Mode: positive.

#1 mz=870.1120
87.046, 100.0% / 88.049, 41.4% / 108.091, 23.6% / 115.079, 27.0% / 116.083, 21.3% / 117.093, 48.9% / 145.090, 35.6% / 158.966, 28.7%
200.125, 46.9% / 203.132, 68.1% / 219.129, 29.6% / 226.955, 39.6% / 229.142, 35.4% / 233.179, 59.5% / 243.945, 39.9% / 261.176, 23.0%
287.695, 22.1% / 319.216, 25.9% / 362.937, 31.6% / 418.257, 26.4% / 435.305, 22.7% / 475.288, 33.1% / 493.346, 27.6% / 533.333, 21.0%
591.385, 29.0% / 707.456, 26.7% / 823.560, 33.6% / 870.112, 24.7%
Small ions: 117.093 C6H13O2+, 87.046 C4H7O2+. tR 625 s.

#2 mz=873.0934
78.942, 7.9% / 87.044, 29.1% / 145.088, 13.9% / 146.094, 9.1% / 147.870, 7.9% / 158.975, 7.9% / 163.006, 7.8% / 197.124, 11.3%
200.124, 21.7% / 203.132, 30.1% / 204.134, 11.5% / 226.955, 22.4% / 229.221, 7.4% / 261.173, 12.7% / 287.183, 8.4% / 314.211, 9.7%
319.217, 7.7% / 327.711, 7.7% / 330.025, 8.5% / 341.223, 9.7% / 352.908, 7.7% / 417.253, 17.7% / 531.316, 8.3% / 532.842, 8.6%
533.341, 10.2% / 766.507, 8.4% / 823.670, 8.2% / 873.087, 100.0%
Small ions: 87.044 C4H7O2+. tR 625 s.

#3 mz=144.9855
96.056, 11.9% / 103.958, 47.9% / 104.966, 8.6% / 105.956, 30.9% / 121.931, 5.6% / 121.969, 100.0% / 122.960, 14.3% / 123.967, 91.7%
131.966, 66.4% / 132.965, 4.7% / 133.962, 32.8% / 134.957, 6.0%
Likely inorganic or metal-containing ion. Estimated probability 0.80. tR 637 s.

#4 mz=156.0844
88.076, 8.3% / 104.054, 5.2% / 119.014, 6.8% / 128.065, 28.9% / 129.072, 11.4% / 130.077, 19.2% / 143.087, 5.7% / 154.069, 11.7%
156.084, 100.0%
Ion formula probably C8H14NS+. tR 676 s.

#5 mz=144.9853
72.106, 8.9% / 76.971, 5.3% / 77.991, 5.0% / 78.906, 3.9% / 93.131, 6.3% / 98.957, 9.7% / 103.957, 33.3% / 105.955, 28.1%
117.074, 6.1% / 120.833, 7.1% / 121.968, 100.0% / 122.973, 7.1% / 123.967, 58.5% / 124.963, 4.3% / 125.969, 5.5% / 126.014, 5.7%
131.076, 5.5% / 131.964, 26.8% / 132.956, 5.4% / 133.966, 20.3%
Likely inorganic or metal-containing ion. Estimated probability 0.80. tR 702 s.

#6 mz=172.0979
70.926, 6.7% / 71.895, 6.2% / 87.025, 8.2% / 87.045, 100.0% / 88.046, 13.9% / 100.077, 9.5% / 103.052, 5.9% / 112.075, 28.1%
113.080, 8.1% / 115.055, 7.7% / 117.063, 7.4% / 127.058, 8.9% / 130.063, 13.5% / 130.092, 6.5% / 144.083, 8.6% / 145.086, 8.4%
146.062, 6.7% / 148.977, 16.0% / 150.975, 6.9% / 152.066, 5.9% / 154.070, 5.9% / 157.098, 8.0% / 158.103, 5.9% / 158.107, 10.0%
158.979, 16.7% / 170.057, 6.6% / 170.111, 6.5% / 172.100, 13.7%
Ion formula probably C8H14NO3+. Estimated probability 0.60. tR 841 s.
Peak assignments: 87.045 C4H7O2+; 100.077 C5H10NO+; 112.075 C6H10NO+; 145.086 C7H13O3+

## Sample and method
Instrument: maXis
Run type: blank
Method: RPLC positive mode, maXis impact HD
Dataset: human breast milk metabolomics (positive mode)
